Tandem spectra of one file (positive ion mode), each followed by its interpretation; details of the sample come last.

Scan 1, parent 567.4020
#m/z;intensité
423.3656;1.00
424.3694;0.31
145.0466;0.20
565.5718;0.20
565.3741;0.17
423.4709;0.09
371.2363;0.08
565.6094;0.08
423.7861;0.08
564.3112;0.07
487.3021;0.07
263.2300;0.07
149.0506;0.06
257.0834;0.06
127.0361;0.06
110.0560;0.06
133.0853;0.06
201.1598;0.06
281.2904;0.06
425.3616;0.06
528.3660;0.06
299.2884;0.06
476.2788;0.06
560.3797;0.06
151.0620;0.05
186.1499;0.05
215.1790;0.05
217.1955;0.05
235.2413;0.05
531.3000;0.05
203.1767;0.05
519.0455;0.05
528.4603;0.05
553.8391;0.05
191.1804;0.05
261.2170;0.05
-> Ion formula probably C36H55O5+. A better scan would help confirm this. tR 306 s.

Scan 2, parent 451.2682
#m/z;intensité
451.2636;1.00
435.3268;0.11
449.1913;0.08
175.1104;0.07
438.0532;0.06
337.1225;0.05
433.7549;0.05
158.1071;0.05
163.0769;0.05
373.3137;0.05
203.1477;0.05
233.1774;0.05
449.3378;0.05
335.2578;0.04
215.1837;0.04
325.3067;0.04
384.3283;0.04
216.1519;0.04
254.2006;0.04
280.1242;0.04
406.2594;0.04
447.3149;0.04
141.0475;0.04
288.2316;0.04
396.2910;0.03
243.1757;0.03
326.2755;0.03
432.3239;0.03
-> Ion formula probably C23H40NaO7+. Another ion of the same compound would help confirm this. tR 308 s.

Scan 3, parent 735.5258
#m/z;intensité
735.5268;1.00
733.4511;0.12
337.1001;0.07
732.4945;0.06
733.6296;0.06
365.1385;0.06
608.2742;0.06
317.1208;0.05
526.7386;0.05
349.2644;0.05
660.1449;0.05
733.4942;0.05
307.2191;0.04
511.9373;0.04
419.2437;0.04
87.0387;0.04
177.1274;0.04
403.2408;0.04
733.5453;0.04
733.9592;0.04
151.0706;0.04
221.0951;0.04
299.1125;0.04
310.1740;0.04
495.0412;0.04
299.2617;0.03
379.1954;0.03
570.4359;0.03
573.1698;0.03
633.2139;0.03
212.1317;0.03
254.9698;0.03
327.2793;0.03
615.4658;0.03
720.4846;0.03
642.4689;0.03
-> Ion formula probably C37H76NaO12+. Another ion of the same compound would help confirm this. tR 307 s.

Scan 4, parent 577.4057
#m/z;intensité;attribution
397.3469;1.00;C28H45O+
575.4174;0.36;
398.3474;0.28;
337.1078;0.10;
337.0920;0.08;
367.1813;0.07;
577.3989;0.07;
409.0769;0.05;
573.9349;0.05;
262.1092;0.05;
416.3606;0.05;
284.2234;0.04;
399.3465;0.04;C24H47O4+
457.1090;0.04;
539.4415;0.04;
368.9738;0.04;
397.1202;0.04;
459.7567;0.04;
365.1806;0.03;
510.9399;0.03;
574.3815;0.03;
396.2510;0.03;
574.1885;0.03;
413.2902;0.03;
498.2727;0.03;
543.3933;0.03;
222.1451;0.03;
517.3301;0.03;
-> Ion formula probably C34H57O7+. A better scan would help confirm this. tR 306 s.
Structure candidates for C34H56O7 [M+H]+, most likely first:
- 0.16 CC1CCC2(CC3CC4C5CCC6CC(OC7OC(CO)C(O)C(O)C7O)CCC6(C)C5CCC4(C)C3C2C)OC1
- 0.10 CC(C)C(C)CCC(C)C1CCC2C3CC=C4CC(OC5OC(CO)C(O)C(O)C5O)CCC4(C)C3C(=O)CC12C
- 0.74 none of these

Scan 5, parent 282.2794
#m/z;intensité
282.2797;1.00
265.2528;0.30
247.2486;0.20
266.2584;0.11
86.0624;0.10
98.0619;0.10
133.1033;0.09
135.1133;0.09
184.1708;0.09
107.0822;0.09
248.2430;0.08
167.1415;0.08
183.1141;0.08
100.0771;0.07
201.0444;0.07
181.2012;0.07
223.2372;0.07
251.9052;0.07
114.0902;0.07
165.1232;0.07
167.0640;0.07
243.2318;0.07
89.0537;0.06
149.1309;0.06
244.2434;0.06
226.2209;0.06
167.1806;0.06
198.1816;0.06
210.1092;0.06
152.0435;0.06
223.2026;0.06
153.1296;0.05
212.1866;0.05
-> Ion formula probably C18H36NO+. tR 314 s.

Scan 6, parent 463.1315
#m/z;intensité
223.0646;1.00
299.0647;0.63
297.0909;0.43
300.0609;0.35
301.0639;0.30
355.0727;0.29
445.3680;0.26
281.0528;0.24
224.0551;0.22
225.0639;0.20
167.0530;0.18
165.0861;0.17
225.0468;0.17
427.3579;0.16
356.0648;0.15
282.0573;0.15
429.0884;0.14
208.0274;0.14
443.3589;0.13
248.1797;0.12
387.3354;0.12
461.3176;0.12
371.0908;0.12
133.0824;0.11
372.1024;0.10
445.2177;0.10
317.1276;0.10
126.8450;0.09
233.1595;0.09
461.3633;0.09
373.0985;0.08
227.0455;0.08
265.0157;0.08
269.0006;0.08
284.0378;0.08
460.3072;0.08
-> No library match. Ranked ion formulas (unconfirmed): C16H23N4O12+ (84% of fragment height). tR 305 s.

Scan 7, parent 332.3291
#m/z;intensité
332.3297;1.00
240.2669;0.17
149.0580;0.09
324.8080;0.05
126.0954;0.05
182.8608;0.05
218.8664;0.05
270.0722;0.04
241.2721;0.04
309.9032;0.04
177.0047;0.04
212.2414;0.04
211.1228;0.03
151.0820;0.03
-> Tentatively Benzyl-dimethyl-tetradecylammonium, CCCCCCCCCCCCCC[N+](C)(C)Cc1ccccc1 or a related isomer (C23H42N, [M]+). tR 308 s.

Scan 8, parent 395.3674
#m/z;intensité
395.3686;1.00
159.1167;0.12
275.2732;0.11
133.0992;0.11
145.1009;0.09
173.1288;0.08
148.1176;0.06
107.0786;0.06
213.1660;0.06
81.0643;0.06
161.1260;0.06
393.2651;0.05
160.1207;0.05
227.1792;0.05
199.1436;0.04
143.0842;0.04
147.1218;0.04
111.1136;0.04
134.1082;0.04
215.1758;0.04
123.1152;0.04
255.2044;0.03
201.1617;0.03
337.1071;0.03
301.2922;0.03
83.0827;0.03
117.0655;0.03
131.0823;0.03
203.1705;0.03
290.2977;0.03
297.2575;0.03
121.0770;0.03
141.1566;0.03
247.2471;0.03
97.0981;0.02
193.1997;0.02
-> Ion formula probably C29H47+. A better scan would help confirm this. tR 308 s.

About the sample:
Organism: Homo sapiens
Mass spectrometer: maXis
Sample metadata: material: feces; clinical group: healthy
Data set: DrugMetabolism
